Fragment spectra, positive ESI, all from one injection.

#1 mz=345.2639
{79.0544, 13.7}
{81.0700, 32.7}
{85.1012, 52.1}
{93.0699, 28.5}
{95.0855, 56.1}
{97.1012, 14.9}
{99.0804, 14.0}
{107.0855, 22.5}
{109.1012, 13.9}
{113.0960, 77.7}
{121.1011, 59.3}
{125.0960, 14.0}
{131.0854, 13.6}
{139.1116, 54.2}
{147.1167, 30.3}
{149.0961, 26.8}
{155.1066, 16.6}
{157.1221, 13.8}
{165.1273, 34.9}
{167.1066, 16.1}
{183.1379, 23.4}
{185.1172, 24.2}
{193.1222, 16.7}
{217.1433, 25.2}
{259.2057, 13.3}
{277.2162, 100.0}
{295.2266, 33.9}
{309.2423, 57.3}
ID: A weak lead: FA 18:1;O3 methyl ester, C19H36O5, [M+H]+. Confidence 0.54. tR 10.1 min.
Peak assignments: 309.2423 = C19H33O3+ loss of 2 H2O; 295.2266 = C18H31O3+ loss of CH6O2; 277.2162 = C18H29O2+ loss of CH8O3; 259.2057 = C18H27O+ loss of CH10O4; 217.1433 = C11H21O4+; 185.1172 = C10H17O3+; 183.1379 = C11H19O2+; 167.1066 = C10H15O2+; 165.1273 = C11H17O+; 157.1221 = C9H17O2+; 155.1066 = C9H15O2+; 149.0961 = C10H13O+; 147.1167 = C11H15+; 139.1116 = C9H15O+; 131.0854 = C10H11+; 125.0960 = C8H13O+; 121.1011 = C9H13+; 113.0960 = C7H13O+; 109.1012 = C8H13+; 107.0855 = C8H11+; 99.0804 = C6H11O+; 97.1012 = C7H13+; 95.0855 = C7H11+; 93.0699 = C7H9+; 85.1012 = C6H13+; 81.0700 = C6H9+; 79.0544 = C6H7+

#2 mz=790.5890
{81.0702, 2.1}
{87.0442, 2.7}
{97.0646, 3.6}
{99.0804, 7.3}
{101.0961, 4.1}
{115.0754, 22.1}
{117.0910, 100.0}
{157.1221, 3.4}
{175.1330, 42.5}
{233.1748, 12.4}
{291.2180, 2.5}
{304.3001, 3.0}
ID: Likely CC(O)COC(C)COC(C)COC(C)COC(C)COC(C)COC(C)COC(C)COC(C)COC(C)COC(C)COC(C)COC(C)CO (C39H80O14, [M+NH4]+). Confidence 0.76. tR 10.1 min.
Peak assignments: 233.1748 = C12H25O4+; 175.1330 = C9H19O3+; 117.0910 = C6H13O2+; 115.0754 = C6H11O2+; 101.0961 = C6H13O+; 99.0804 = C6H11O+
Structure candidates for C39H80O14 [M+NH4]+, most likely first: CC(O)COC(C)COC(C)COC(C)COC(C)COC(C)COC(C)COC(C)COC(C)COC(C)COC(C)COC(C)COC(C)CO 0.76; other 0.24

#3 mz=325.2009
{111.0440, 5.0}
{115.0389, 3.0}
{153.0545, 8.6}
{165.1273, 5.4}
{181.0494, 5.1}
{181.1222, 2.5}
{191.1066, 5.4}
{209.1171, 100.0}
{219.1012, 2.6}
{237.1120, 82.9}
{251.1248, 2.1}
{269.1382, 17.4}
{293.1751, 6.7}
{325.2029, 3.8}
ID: Likely formula C18H28O5 ([M+H]+, ion C18H29O5+). Confidence 0.84. tR 10.1 min.
Peak assignments: 325.2029 = C18H29O5+ (precursor); 293.1751 = C17H25O4+ loss of CH4O; 269.1382 = C14H21O5+ loss of C4H8; 237.1120 = C13H17O4+ loss of C5H12O; 209.1171 = C12H17O3+; 191.1066 = C12H15O2+; 181.0494 = C9H9O4+; 165.1273 = C11H17O+; 153.0545 = C8H9O3+; 111.0440 = C6H7O2+

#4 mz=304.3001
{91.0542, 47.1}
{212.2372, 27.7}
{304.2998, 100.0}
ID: [M]+ of C21H38N: Benzododecinium, CCCCCCCCCCCC[N+](C)(C)Cc1ccccc1, or an isomer much like it. Confidence 0.97. tR 10.2 min.
Peak assignments: 304.2998 = C21H38N+ (precursor); 212.2372 = C14H30N+ loss of C7H8; 91.0542 = C7H7+
Structure candidates for C21H38N [M]+, most likely first: Benzododecinium, CCCCCCCCCCCC[N+](C)(C)Cc1ccccc1 0.97; other 0.03

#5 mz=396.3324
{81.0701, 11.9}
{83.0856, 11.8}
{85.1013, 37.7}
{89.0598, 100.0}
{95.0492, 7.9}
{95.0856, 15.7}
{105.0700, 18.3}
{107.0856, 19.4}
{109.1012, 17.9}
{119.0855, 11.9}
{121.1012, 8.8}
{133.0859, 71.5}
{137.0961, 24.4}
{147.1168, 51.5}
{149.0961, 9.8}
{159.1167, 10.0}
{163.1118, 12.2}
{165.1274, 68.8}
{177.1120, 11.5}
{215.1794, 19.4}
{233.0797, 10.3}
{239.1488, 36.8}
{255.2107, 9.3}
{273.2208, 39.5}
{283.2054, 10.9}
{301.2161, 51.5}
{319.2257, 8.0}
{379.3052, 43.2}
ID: Likely formula C20H42O6 ([M+NH4]+, ion C20H46NO6+). This scan alone may not settle the call. Confidence 0.85. tR 10.2 min.
Peak assignments: 379.3052 = C20H43O6+ loss of NH3; 239.1488 = C10H23O6+; 215.1794 = C16H23+; 177.1120 = C8H17O4+; 165.1274 = C11H17O+; 163.1118 = C11H15O+; 159.1167 = C12H15+; 149.0961 = C10H13O+; 147.1168 = C11H15+; 137.0961 = C9H13O+; 133.0859 = C6H13O3+; 121.1012 = C9H13+; 119.0855 = C9H11+; 109.1012 = C8H13+; 107.0856 = C8H11+; 105.0700 = C8H9+; 95.0856 = C7H11+; 95.0492 = C6H7O+; 89.0598 = C4H9O2+; 85.1013 = C6H13+; 83.0856 = C6H11+; 81.0701 = C6H9+
Structure candidates for C20H42O6 [M+NH4]+, most likely first: 2-[2-[2-[2-(2-decoxyethoxy)ethoxy]ethoxy]ethoxy]ethanol, CCCCCCCCCCOCCOCCOCCOCCOCCO 0.15; other 0.85

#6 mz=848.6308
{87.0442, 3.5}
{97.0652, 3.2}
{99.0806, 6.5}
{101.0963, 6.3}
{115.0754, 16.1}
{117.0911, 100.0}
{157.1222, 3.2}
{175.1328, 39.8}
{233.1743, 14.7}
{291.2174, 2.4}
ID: Likely CC(O)COC(C)COC(C)COC(C)COC(C)COC(C)COC(C)COC(C)COC(C)COC(C)COC(C)COC(C)COC(C)COC(C)CO (C42H86O15, [M+NH4]+). Confidence 0.78. tR 10.3 min.
Peak assignments: 233.1743 = C12H25O4+; 175.1328 = C9H19O3+; 117.0911 = C6H13O2+; 115.0754 = C6H11O2+; 101.0963 = C6H13O+; 99.0806 = C6H11O+
Structure candidates for C42H86O15 [M+NH4]+, most likely first: CC(O)COC(C)COC(C)COC(C)COC(C)COC(C)COC(C)COC(C)COC(C)COC(C)COC(C)COC(C)COC(C)COC(C)CO 0.78; other 0.22

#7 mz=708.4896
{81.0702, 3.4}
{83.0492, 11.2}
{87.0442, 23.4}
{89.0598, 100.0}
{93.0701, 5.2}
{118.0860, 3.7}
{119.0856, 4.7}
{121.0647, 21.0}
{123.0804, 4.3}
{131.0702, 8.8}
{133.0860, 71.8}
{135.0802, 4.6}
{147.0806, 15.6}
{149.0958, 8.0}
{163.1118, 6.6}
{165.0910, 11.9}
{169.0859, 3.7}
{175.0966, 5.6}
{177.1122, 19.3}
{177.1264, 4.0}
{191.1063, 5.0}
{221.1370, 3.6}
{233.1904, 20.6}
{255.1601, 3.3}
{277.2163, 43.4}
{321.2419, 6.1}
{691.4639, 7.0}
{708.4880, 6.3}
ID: Tentatively Octoxynol-11, CC(C)(C)CC(C)(C)c1ccc(OCCOCCOCCOCCOCCOCCOCCOCCOCCOCCOCCO)cc1 (C36H66O12, [M+NH4]+). Confidence 0.57. tR 10.4 min.
Peak assignments: 708.4880 = C36H70NO12+ (precursor); 691.4639 = C36H67O12+ loss of NH3; 321.2419 = C20H33O3+; 277.2163 = C18H29O2+; 233.1904 = C16H25O+; 191.1063 = C12H15O2+; 177.1122 = C8H17O4+; 175.0966 = C8H15O4+; 165.0910 = C10H13O2+; 163.1118 = C11H15O+; 149.0958 = C10H13O+; 147.0806 = C10H11O+; 135.0802 = C9H11O+; 133.0860 = C6H13O3+; 131.0702 = C6H11O3+; 123.0804 = C8H11O+; 121.0647 = C8H9O+; 119.0856 = C9H11+; 93.0701 = C7H9+; 89.0598 = C4H9O2+; 87.0442 = C4H7O2+; 83.0492 = C5H7O+
Structure candidates for C36H66O12 [M+NH4]+, most likely first: Octoxynol-11, CC(C)(C)CC(C)(C)c1ccc(OCCOCCOCCOCCOCCOCCOCCOCCOCCOCCOCCO)cc1 0.57; CCCCCCCCc1ccc(OCCOCCOCCOCCOCCOCCOCCOCCOCCOCCOCCO)cc1 0.08; other 0.35

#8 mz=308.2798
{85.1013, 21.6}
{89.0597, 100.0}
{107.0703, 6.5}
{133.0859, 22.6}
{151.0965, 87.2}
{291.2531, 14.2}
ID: [M+NH4]+ of C16H34O4; a weak lead is 2-[2-(2-decoxyethoxy)ethoxy]ethanol, CCCCCCCCCCOCCOCCOCCO or something close to it. Confidence 0.56. tR 10.4 min.
Peak assignments: 291.2531 = C16H35O4+ loss of NH3; 151.0965 = C6H15O4+; 107.0703 = C4H11O3+; 85.1013 = C6H13+
Structure candidates for C16H34O4 [M+NH4]+, most likely first: 2-[2-(2-decoxyethoxy)ethoxy]ethanol, CCCCCCCCCCOCCOCCOCCO 0.56; 2-[2-[2-(8-methylnonoxy)ethoxy]ethoxy]ethanol, CC(C)CCCCCCCOCCOCCOCCO 0.11; other 0.33

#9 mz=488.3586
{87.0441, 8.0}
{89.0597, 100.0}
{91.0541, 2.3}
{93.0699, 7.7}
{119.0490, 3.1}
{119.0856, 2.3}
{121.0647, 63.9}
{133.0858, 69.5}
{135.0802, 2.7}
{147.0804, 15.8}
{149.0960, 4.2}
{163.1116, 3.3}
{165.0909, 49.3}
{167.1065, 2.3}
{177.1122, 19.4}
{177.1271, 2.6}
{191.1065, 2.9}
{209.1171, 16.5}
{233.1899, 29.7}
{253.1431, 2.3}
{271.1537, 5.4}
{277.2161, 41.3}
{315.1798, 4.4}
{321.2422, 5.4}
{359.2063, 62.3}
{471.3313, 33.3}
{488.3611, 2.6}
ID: Likely CC(C)(C)CC(C)(C)c1ccc(OCCOCCOCCOCCOCCOCCO)cc1 (C26H46O7, [M+NH4]+). Confidence 0.78. tR 10.4 min.
Peak assignments: 488.3611 = C26H50NO7+ (precursor); 471.3313 = C26H47O7+ loss of NH3; 359.2063 = C18H31O7+ from *c1ccc(OCCOCCOCCOCCOCCOCCO)cc1; 315.1798 = C16H27O6+; 271.1537 = C14H23O5+; 233.1899 = C16H25O+ from *CCOc1ccc(C(C)(C)CC(C)(C)C)cc1; 209.1171 = C12H17O3+; 165.0909 = C10H13O2+; 149.0960 = C10H13O+; 147.0804 = C10H11O+; 121.0647 = C8H9O+; 93.0699 = C7H9+; 87.0441 = C4H7O2+
Structure candidates for C26H46O7 [M+NH4]+, most likely first: CC(C)(C)CC(C)(C)c1ccc(OCCOCCOCCOCCOCCOCCO)cc1 0.78; other 0.22

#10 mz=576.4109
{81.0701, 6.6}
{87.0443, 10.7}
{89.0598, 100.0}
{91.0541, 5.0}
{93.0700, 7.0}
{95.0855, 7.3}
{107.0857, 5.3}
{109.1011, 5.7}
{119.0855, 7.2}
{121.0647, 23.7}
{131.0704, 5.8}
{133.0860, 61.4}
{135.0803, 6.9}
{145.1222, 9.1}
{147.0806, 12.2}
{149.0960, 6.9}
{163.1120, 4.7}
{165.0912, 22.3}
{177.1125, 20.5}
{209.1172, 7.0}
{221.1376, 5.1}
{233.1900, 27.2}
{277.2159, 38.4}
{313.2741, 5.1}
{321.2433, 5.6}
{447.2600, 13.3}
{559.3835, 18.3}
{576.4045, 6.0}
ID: Tentatively Anapoe-X-114, CC(C)(C)CC(C)(C)c1ccc(OCCOCCOCCOCCOCCOCCOCCOCCO)cc1 (C30H54O9, [M+NH4]+). Confidence 0.51. tR 10.4 min.
Peak assignments: 576.4045 = C30H58NO9+ (precursor); 559.3835 = C30H55O9+ loss of NH3; 447.2600 = C22H39O9+; 313.2741 = C19H37O3+; 277.2159 = C18H29O2+; 233.1900 = C16H25O+; 221.1376 = C10H21O5+; 209.1172 = C12H17O3+; 177.1125 = C8H17O4+; 165.0912 = C10H13O2+; 163.1120 = C11H15O+; 149.0960 = C10H13O+; 147.0806 = C10H11O+; 145.1222 = C8H17O2+; 135.0803 = C9H11O+; 133.0860 = C6H13O3+; 131.0704 = C6H11O3+; 121.0647 = C8H9O+; 119.0855 = C9H11+; 109.1011 = C8H13+; 107.0857 = C8H11+; 95.0855 = C7H11+; 93.0700 = C7H9+; 91.0541 = C7H7+; 89.0598 = C4H9O2+; 87.0443 = C4H7O2+; 81.0701 = C6H9+
Structure candidates for C30H54O9 [M+NH4]+, most likely first: Anapoe-X-114, CC(C)(C)CC(C)(C)c1ccc(OCCOCCOCCOCCOCCOCCOCCOCCO)cc1 0.51; CCCCCCCCc1ccc(OCCOCCOCCOCCOCCOCCOCCOCCO)cc1 0.11; other 0.38

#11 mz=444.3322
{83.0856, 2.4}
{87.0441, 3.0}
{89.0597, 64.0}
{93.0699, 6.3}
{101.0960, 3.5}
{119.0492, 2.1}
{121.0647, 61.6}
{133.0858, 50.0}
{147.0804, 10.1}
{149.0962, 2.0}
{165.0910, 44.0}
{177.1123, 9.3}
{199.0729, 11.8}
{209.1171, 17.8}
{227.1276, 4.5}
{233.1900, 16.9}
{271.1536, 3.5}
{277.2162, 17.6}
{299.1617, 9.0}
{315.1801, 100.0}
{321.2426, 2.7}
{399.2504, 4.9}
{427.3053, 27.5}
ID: Likely CC(C)(C)CC(C)(C)c1ccc(OCCOCCOCCOCCOCCO)cc1 (C24H42O6, [M+NH4]+). Confidence 0.76. tR 10.4 min.
Peak assignments: 427.3053 = C24H43O6+ loss of NH3; 315.1801 = C16H27O6+ from *c1ccc(OCCOCCOCCOCCOCCO)cc1; 233.1900 = C16H25O+ from *CCOc1ccc(C(C)(C)CC(C)(C)C)cc1; 227.1276 = C12H19O4+; 209.1171 = C12H17O3+; 165.0910 = C10H13O2+; 147.0804 = C10H11O+; 121.0647 = C8H9O+; 93.0699 = C7H9+
Structure candidates for C24H42O6 [M+NH4]+, most likely first: CC(C)(C)CC(C)(C)c1ccc(OCCOCCOCCOCCOCCO)cc1 0.76; other 0.24

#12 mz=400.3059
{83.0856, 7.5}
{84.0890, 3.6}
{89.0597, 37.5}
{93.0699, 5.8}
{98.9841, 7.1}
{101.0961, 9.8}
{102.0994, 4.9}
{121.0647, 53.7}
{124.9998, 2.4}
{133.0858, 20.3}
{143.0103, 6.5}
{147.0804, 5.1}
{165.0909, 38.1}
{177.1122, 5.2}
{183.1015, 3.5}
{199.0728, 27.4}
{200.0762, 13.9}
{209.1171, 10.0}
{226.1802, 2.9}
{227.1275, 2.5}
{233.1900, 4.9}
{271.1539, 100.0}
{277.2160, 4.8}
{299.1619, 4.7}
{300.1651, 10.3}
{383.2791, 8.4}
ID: [M+NH4]+ of C22H38O5; a weak lead is Triton X-45(n=4), CC(C)(C)CC(C)(C)c1ccc(OCCOCCOCCOCCO)cc1 or something close to it. Confidence 0.51. tR 10.4 min.
Peak assignments: 383.2791 = C22H39O5+ loss of NH3; 271.1539 = C14H23O5+; 209.1171 = C12H17O3+; 165.0909 = C10H13O2+; 147.0804 = C10H11O+; 121.0647 = C8H9O+; 101.0961 = C6H13O+; 93.0699 = C7H9+; 83.0856 = C6H11+
Structure candidates for C22H38O5 [M+NH4]+, most likely first: Triton X-45(n=4), CC(C)(C)CC(C)(C)c1ccc(OCCOCCOCCOCCO)cc1 0.35; other 0.65

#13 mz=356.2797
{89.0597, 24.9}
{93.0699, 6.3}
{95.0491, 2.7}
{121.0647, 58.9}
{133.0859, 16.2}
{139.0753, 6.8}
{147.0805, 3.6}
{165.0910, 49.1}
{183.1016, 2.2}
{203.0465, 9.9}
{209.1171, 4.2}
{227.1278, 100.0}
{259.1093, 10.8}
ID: Tentatively CC(C)(C)CC(C)(C)c1ccc(OCCOCCOCCO)cc1 (C20H34O4, [M+NH4]+). Confidence 0.63. tR 10.5 min.
Peak assignments: 227.1278 = C12H19O4+; 165.0910 = C10H13O2+; 139.0753 = C8H11O2+; 121.0647 = C8H9O+; 93.0699 = C7H9+
Structure candidates for C20H34O4 [M+NH4]+, most likely first: CC(C)(C)CC(C)(C)c1ccc(OCCOCCOCCO)cc1 0.63; CCCCCC(C)(C)c1ccc(OCCOCCOCCO)cc1 0.06; other 0.31

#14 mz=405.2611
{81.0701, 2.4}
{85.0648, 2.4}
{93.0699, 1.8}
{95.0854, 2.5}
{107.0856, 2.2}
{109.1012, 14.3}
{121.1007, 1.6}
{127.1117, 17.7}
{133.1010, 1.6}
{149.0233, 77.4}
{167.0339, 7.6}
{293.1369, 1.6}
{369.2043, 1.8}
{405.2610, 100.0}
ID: Ion formula probably C22H38NaO5+. This ion alone may not settle the call. Confidence 0.68. tR 10.5 min.
Peak assignments: 405.2610 = C22H38NaO5+ (precursor); 167.0339 = C8H7O4+; 149.0233 = C8H5O3+; 127.1117 = C8H15O+; 109.1012 = C8H13+

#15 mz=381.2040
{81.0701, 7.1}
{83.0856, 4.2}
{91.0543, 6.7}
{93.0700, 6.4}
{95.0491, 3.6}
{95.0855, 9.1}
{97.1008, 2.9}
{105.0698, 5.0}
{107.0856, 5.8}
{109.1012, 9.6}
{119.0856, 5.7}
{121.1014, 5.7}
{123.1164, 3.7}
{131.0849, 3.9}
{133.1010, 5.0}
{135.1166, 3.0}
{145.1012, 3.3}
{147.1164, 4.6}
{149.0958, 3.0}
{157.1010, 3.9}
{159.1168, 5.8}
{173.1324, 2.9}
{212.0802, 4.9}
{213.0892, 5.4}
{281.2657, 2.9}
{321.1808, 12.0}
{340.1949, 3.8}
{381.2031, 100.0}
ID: Likely formula C22H30O4 ([M+Na]+, ion C22H30NaO4+). Confidence 0.74. tR 10.5 min.
Peak assignments: 381.2031 = C22H30NaO4+ (precursor); 213.0892 = C12H14NaO2+; 212.0802 = C12H13NaO2+•; 173.1324 = C13H17+; 159.1168 = C12H15+; 157.1010 = C12H13+; 149.0958 = C10H13O+; 147.1164 = C11H15+; 145.1012 = C11H13+; 135.1166 = C10H15+; 133.1010 = C10H13+; 131.0849 = C10H11+; 123.1164 = C9H15+; 121.1014 = C9H13+; 119.0856 = C9H11+; 109.1012 = C8H13+; 107.0856 = C8H11+; 105.0698 = C8H9+; 97.1008 = C7H13+; 95.0855 = C7H11+; 95.0491 = C6H7O+; 93.0700 = C7H9+; 91.0543 = C7H7+; 83.0856 = C6H11+; 81.0701 = C6H9+

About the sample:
Source given for the study: environmental samples
Instrument: Q Exactive
Preparation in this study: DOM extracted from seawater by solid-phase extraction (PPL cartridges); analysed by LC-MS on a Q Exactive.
Method: Q Exactive LC-MS
Extract: solid-phase extraction (PPL)
Setting: coral reef
Material: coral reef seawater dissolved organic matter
Title: DOM - Curacao Coral Reef
